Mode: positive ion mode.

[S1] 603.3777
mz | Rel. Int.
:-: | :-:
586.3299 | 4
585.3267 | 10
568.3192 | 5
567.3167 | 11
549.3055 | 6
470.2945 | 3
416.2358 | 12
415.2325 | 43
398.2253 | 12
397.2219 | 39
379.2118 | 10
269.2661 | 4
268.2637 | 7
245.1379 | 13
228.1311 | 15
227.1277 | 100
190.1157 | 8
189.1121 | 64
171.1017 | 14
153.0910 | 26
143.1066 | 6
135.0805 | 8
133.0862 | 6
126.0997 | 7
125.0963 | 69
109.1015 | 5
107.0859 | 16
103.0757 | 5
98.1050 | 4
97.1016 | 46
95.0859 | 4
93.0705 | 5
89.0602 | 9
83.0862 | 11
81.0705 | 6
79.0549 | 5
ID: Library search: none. No formula scored well. Low-mass fragments fit 171.1017 C9H15O3+, 143.1066 C8H15O2+, 135.0805 C9H11O+, 125.0963 C8H13O+, 109.1015 C8H13+, 107.0859 C8H11+, 103.0757 C5H11O2+, 97.1016 C7H13+, 89.0602 C4H9O2+, 83.0862 C6H11+, 81.0705 C6H9+, 79.0549 C6H7+. Observed at 4.9 min.

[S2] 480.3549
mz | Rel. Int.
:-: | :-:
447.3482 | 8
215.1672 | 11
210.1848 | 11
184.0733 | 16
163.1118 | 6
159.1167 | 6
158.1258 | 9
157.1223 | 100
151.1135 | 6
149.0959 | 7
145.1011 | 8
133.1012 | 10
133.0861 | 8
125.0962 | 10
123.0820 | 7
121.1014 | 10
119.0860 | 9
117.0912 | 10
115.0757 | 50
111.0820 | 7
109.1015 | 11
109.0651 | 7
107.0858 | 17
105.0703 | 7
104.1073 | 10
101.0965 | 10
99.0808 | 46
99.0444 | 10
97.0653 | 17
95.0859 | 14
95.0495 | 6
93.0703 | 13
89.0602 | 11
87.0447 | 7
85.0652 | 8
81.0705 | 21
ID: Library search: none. Ranked ion formulas (unconfirmed): C24H50NO8+, score 0.29. Low-mass fragments fit 163.1118 C11H15O+, 159.1167 C12H15+, 157.1223 C9H17O2+, 145.1011 C11H13+, 125.0962 C8H13O+, 121.1014 C9H13+, 119.0860 C9H11+, 117.0912 C6H13O2+, 115.0757 C6H11O2+, 109.1015 C8H13+, 109.0651 C7H9O+, 107.0858 C8H11+, 105.0703 C8H9+, 104.1073 C5H14NO+, 101.0965 C6H13O+, 99.0808 C6H11O+, 99.0444 C5H7O2+, 97.0653 C6H9O+, 95.0859 C7H11+, 95.0495 C6H7O+, 93.0703 C7H9+, 89.0602 C4H9O2+, 87.0447 C4H7O2+, 85.0652 C5H9O+, 81.0705 C6H9+. Observed at 5.0 min.

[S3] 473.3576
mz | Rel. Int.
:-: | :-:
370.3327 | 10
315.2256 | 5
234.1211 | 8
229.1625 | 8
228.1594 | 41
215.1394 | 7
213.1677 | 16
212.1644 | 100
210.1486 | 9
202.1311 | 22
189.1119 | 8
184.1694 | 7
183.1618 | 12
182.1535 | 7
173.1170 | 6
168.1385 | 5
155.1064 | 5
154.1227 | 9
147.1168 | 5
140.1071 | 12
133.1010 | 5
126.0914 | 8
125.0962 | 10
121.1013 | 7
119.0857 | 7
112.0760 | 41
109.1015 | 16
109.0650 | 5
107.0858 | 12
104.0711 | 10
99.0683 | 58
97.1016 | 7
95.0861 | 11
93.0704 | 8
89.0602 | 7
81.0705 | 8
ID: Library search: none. Ranked ion formulas (unconfirmed): C25H49N2O6+, score 0.24. Low-mass fragments fit 154.1227 C9H16NO+, 147.1168 C11H15+, 140.1071 C8H14NO+, 126.0914 C7H12NO+, 125.0962 C8H13O+, 121.1013 C9H13+, 119.0857 C9H11+, 112.0760 C6H10NO+, 109.1015 C8H13+, 109.0650 C7H9O+, 107.0858 C8H11+, 104.0711 C4H10NO2+, 97.1016 C7H13+, 95.0861 C7H11+, 93.0704 C7H9+, 89.0602 C4H9O2+, 81.0705 C6H9+. Observed at 5.1 min.

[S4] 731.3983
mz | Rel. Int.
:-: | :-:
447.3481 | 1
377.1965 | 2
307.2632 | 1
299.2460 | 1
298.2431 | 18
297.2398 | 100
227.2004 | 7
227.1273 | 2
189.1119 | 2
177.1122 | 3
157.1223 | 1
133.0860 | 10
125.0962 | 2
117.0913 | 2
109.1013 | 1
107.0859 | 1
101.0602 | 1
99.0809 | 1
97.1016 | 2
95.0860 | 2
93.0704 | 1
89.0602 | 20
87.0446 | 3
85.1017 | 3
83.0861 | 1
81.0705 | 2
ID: Ion formula probably C38H60NaO12+. (p = 0.51). Observed at 5.2 min.
Peak assignments: 89.0602: C4H9O2+; 227.2004: C14H27O2+; 297.2398: C16H34NaO3+

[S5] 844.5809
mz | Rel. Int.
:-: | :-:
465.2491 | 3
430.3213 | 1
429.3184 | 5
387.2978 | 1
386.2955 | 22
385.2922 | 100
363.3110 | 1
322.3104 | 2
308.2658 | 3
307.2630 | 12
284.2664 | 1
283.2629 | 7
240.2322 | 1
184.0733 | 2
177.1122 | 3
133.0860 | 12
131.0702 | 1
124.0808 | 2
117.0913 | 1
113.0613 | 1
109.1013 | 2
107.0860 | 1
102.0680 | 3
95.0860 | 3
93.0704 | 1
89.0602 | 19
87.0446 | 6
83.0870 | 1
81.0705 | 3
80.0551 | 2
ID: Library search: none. No formula scored well. Low-mass fragments fit 89.0602 C4H9O2+, 87.0446 C4H7O2+. Observed at 5.3 min.

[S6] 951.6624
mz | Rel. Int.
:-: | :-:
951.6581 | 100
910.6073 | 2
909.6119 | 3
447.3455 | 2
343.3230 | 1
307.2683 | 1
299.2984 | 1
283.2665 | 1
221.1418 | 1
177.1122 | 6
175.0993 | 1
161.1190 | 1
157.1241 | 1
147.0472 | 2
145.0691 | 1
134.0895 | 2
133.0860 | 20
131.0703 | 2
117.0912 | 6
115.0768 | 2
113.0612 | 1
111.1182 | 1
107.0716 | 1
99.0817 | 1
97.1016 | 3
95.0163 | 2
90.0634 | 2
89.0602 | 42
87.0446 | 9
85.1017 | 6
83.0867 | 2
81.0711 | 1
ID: Ion formula probably C48H96NaO16+. This ion alone may not settle the call. (p = 0.62). Observed at 5.8 min.
Peak assignments: 85.1017: C6H13+; 87.0446: C4H7O2+; 89.0602: C4H9O2+; 97.1016: C7H13+; 117.0912: C6H13O2+; 131.0703: C6H11O3+; 177.1122: C8H17O4+; 909.6119: C45H90NaO16+ (loss of C3H6); 951.6581: precursor

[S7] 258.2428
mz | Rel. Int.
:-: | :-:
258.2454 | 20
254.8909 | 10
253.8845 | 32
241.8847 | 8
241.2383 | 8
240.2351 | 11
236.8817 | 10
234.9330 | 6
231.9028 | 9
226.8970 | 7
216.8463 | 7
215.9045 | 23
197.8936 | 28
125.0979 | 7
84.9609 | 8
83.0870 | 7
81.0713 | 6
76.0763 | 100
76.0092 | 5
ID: Likely formula C15H31NO2 ([M+H]+, ion C15H32NO2+). Observed at 8.5 min.

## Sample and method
Listed for the study as a whole: Homo sapiens, environmental samples
Instrument: Orbitrap (Q-Exactive)
Preparation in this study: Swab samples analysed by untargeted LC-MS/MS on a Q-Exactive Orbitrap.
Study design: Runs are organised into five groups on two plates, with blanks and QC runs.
Material: swab
